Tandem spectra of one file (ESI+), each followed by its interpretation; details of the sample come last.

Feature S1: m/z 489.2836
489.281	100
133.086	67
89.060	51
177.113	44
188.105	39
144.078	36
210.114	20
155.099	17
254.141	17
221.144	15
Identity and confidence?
Ion formula probably C26H42NaO7+. This ion alone may not settle the call. Retention time: 3.8 min.

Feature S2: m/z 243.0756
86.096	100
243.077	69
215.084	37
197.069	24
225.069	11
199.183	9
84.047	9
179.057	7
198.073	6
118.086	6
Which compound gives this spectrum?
Ion formula probably C13H11N2O3+. A better scan would help confirm this. Retention time: 2.2 min.

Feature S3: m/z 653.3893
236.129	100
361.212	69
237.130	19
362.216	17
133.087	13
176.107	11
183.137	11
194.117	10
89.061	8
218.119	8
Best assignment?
Formula: undetermined. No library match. Retention time: 4.6 min.

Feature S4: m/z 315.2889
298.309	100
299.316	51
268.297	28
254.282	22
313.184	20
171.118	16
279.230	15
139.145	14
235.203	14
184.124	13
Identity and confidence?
Ion formula probably C19H39O3+. A better scan would help confirm this. Much of the strong signal is not assigned to this ion. Retention time: 7.1 min.

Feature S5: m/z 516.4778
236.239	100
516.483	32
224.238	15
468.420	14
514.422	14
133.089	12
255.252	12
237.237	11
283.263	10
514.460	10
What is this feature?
Ion formula probably C34H62NO2+. Retention time: 9.0 min.

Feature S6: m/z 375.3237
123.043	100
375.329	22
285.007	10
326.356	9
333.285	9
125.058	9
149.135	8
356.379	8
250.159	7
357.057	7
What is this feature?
Ion formula probably C23H44NaO2+. This ion alone may not settle the call. Retention time: 8.3 min.

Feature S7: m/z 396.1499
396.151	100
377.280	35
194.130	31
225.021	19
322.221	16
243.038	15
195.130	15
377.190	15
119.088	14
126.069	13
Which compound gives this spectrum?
Formula: undetermined. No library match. Retention time: 4.5 min.

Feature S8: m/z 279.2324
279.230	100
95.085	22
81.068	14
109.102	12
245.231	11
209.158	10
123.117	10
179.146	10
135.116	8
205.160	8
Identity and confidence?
Likely formula C18H30O2 ([M+H]+, ion C18H31O2+). Retention time: 9.5 min.

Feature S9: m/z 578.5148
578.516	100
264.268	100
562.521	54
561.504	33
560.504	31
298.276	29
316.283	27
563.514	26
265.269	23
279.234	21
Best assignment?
Probably Cer 36:3;O3, C36H67NO4, as [M+H]+. Retention time: 8.9 min.

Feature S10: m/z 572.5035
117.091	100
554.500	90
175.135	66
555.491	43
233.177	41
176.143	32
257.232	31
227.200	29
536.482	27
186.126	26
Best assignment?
Neutral losses: 2 H2O to 536.482. By mass alone: 117.091 C6H13O2+. Formula: undetermined. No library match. Retention time: 9.1 min.

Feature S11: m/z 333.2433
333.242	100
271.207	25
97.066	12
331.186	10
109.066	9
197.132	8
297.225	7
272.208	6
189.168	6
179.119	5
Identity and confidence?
Ion formula probably C21H33O3+. Retention time: 4.5 min.

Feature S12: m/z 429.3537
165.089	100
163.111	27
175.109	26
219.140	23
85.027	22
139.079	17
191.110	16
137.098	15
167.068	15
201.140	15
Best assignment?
Formula: undetermined. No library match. Retention time: 9.3 min.

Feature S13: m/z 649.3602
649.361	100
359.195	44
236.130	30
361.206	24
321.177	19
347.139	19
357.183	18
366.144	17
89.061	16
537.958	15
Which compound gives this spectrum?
Formula: undetermined. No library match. Retention time: 4.1 min.

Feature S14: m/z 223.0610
205.050	100	C11H9O4+ (loss of H2O)
163.041	35
206.049	16
223.060	11	C11H11O5+ precursor
199.167	8
177.053	6
149.136	5
215.048	5
165.053	5
203.955	5
Best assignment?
Ion formula probably C11H11O5+. The call may need more than this one scan. Retention time: 4.0 min.

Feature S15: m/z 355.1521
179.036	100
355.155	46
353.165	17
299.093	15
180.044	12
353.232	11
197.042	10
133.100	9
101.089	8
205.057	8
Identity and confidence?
Ion formula probably C19H24NaO5+. Much of the strong signal is not assigned to this ion. Retention time: 4.5 min.

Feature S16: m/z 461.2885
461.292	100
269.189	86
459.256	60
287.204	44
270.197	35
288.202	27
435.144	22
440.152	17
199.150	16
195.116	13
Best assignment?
Ion formula probably C27H41O6+. A better scan would help confirm this. Retention time: 5.5 min.

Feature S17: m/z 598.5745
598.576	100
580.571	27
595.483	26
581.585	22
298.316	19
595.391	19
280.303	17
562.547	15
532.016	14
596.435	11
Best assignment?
Formula: undetermined. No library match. Retention time: 10.2 min.

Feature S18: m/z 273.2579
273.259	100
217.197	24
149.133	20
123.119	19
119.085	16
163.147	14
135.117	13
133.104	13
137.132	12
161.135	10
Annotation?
Composition C20H33+; not identified further. Retention time: 7.4 min.

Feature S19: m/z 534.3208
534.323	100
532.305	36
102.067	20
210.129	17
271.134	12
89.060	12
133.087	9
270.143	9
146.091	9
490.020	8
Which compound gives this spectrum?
By mass alone: 102.067 C3H8N3O+, 89.060 C4H9O2+. Possible markers: 89.060 (polyethylene glycol unit). Formula: undetermined. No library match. Retention time: 4.2 min.

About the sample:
Sample origin: Homo sapiens
Instrument: maXis impact HD
Method: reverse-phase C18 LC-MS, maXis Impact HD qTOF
Material: stool (fecal swab)
Extract: 90% ethanol-water
Study: American Gut Phase 1 - Metabolomics
